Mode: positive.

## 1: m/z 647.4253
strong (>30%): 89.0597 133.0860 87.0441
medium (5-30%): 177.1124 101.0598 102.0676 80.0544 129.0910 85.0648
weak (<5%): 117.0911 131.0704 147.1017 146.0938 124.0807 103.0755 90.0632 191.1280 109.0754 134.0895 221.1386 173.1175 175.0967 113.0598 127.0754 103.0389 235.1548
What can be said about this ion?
Ion formula probably C30H63O14+. Likely class: Organooxygen compounds. Eluted at 8.3 min.
Peaks:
177.1124 C8H17O4+
131.0704 C6H11O3+
129.0910 C7H13O2+
117.0911 C6H13O2+
101.0598 C5H9O2+
89.0597 C4H9O2+
87.0441 C4H7O2+
85.0648 C5H9O+

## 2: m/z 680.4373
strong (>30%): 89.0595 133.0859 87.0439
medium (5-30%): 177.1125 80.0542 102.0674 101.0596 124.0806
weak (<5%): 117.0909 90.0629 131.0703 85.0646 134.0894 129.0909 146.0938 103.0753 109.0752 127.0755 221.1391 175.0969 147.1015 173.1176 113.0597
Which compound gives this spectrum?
Candidate ion formulas, none certain: C37H62NO10+ 0.50; C30H67NO13P+ 0.27. Assuming C37H62NO10+: main product ions: 131.0703 C6H11O3+, 117.0909 C6H13O2+, 101.0596 C5H9O2+, 87.0439 C4H7O2+. Eluted at 8.3 min.

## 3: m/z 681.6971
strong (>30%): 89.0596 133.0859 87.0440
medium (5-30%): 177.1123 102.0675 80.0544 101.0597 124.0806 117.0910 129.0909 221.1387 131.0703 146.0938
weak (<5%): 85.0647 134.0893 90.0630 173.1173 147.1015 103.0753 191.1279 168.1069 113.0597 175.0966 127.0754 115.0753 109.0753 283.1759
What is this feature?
Fragments with one fitting formula: 131.0703 C6H11O3+, 129.0909 C7H13O2+, 117.0910 C6H13O2+, 101.0597 C5H9O2+, 89.0596 C4H9O2+, 87.0440 C4H7O2+. Commonly read as 89.0596 (polyethylene glycol unit), though other structures fit. Eluted at 8.3 min.

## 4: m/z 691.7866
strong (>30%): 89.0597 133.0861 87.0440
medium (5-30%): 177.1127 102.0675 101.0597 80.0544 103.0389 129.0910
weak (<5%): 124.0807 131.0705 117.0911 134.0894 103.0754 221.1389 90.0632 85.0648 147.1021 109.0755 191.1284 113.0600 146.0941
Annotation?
Fragments with one fitting formula: 129.0910 C7H13O2+, 103.0389 C4H7O3+, 101.0597 C5H9O2+, 89.0597 C4H9O2+, 87.0440 C4H7O2+. Commonly read as 89.0597 (polyethylene glycol unit), though other structures fit. Eluted at 8.3 min.

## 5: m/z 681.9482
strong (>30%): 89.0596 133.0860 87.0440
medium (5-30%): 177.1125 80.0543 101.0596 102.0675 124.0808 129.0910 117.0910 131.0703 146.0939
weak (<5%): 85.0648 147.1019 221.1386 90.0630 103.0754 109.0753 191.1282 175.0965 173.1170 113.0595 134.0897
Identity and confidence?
Fragments with one fitting formula: 131.0703 C6H11O3+, 129.0910 C7H13O2+, 117.0910 C6H13O2+, 101.0596 C5H9O2+, 89.0596 C4H9O2+, 87.0440 C4H7O2+. Commonly read as 89.0596 (polyethylene glycol unit), though other structures fit. Eluted at 8.3 min.

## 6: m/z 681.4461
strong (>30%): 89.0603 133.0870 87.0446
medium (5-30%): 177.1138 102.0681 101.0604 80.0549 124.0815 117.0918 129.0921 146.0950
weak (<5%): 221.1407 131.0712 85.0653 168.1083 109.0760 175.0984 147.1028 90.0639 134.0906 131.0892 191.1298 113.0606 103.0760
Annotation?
Ion formula probably C36H67NaO8P+. This ion alone may not settle the call. Eluted at 8.3 min.
Peaks:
131.0712 C6H11O3+
129.0921 C7H13O2+
117.0918 C6H13O2+
101.0604 C5H9O2+
87.0446 C4H7O2+
85.0653 C5H9O+

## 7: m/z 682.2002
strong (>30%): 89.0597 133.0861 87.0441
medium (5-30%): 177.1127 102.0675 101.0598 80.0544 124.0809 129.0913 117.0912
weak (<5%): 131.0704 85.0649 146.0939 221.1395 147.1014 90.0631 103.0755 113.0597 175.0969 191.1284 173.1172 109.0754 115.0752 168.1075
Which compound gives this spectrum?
Candidate ion formulas, none certain: C30H36NO17+ 0.75. If right, neutral C30H32O17, [M+NH4]+. Assuming C30H36NO17+: fragment formulas: 177.1127 C8H17O4+, 131.0704 C6H11O3+, 129.0913 C7H13O2+, 117.0912 C6H13O2+, 101.0598 C5H9O2+, 89.0597 C4H9O2+, 87.0441 C4H7O2+, 85.0649 C5H9O+. Eluted at 8.3 min.

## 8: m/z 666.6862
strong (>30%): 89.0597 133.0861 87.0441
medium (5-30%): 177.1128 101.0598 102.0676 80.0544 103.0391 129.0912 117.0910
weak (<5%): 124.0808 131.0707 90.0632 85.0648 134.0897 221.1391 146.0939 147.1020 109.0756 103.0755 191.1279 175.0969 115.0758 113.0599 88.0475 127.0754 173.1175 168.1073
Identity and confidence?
Fragments with one fitting formula: 129.0912 C7H13O2+, 117.0910 C6H13O2+, 103.0391 C4H7O3+, 101.0598 C5H9O2+, 89.0597 C4H9O2+, 87.0441 C4H7O2+. Commonly read as 89.0597 (polyethylene glycol unit), though other structures fit. Eluted at 8.3 min.

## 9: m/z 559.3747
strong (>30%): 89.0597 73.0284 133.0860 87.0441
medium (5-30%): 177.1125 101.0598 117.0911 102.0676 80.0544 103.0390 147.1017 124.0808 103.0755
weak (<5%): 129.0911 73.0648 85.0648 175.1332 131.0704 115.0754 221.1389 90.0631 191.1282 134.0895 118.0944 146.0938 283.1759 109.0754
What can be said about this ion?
Fragments with one fitting formula: 147.1017 C7H15O3+, 117.0911 C6H13O2+, 103.0755 C5H11O2+, 103.0390 C4H7O3+, 101.0598 C5H9O2+, 89.0597 C4H9O2+, 87.0441 C4H7O2+, 73.0284 C3H5O2+. Commonly read as 89.0597 (polyethylene glycol unit), though other structures fit. Eluted at 8.3 min.

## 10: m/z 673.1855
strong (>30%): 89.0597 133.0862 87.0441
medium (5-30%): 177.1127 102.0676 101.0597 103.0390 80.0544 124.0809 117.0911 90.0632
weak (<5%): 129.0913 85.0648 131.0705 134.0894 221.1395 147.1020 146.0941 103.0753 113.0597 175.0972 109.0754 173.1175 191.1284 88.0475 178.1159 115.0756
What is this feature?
Fragments with one fitting formula: 117.0911 C6H13O2+, 103.0390 C4H7O3+, 101.0597 C5H9O2+, 89.0597 C4H9O2+, 87.0441 C4H7O2+. Commonly read as 89.0597 (polyethylene glycol unit), though other structures fit. Eluted at 8.3 min.

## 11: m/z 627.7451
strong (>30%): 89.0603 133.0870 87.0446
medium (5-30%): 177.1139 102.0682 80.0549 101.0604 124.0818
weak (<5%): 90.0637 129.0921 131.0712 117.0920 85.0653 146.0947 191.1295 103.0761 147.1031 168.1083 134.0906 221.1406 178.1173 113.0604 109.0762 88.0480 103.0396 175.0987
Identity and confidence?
Fragments with one fitting formula: 89.0603 C4H9O2+, 87.0446 C4H7O2+. Commonly read as 89.0603 (polyethylene glycol unit), though other structures fit. Eluted at 8.3 min.

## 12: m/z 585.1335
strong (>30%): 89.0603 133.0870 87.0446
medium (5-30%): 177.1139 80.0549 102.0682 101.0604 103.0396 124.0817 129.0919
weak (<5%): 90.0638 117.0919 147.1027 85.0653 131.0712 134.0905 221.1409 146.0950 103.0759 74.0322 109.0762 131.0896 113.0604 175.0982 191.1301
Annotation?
Fragments with one fitting formula: 103.0396 C4H7O3+, 89.0603 C4H9O2+, 87.0446 C4H7O2+. Commonly read as 89.0603 (polyethylene glycol unit), though other structures fit. Eluted at 8.3 min.

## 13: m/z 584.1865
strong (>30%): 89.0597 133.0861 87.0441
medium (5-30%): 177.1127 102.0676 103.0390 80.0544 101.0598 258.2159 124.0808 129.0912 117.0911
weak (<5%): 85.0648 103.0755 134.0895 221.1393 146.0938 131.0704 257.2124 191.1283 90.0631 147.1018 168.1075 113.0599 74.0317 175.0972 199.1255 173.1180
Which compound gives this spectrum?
Fragments with one fitting formula: 129.0912 C7H13O2+, 117.0911 C6H13O2+, 103.0390 C4H7O3+, 101.0598 C5H9O2+, 89.0597 C4H9O2+, 87.0441 C4H7O2+. Commonly read as 89.0597 (polyethylene glycol unit), though other structures fit. Candidate ion formulas, none certain: C26H31N3NaO11+ 0.20. Eluted at 8.3 min.

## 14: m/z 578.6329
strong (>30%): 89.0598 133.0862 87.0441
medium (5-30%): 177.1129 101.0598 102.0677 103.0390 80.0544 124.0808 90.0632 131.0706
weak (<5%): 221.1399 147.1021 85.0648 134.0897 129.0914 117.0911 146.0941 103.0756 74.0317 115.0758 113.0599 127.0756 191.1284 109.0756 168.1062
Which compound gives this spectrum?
Fragments with one fitting formula: 131.0706 C6H11O3+, 103.0390 C4H7O3+, 101.0598 C5H9O2+, 89.0598 C4H9O2+, 87.0441 C4H7O2+. Commonly read as 89.0598 (polyethylene glycol unit), though other structures fit. Eluted at 8.4 min.

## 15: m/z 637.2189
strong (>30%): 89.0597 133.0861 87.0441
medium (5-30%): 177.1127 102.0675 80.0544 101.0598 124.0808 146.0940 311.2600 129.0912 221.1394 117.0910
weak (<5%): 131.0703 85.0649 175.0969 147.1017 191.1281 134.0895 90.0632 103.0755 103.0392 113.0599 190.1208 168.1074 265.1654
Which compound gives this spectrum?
Fragments with one fitting formula: 129.0912 C7H13O2+, 117.0910 C6H13O2+, 101.0598 C5H9O2+, 89.0597 C4H9O2+, 87.0441 C4H7O2+. Commonly read as 89.0597 (polyethylene glycol unit), though other structures fit. Candidate ion formulas, none certain: C36H33N2O9+ 0.10. Eluted at 8.4 min.

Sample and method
Sample origin: Escherichia coli
Acquired on: Orbitrap ID-X
Study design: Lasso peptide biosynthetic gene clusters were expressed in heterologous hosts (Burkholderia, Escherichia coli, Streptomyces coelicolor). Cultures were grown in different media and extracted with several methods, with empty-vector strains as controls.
Sample metadata: medium: M20; extract: XAD resin; method: Orbitrap ID-X LC-MS/MS
Title: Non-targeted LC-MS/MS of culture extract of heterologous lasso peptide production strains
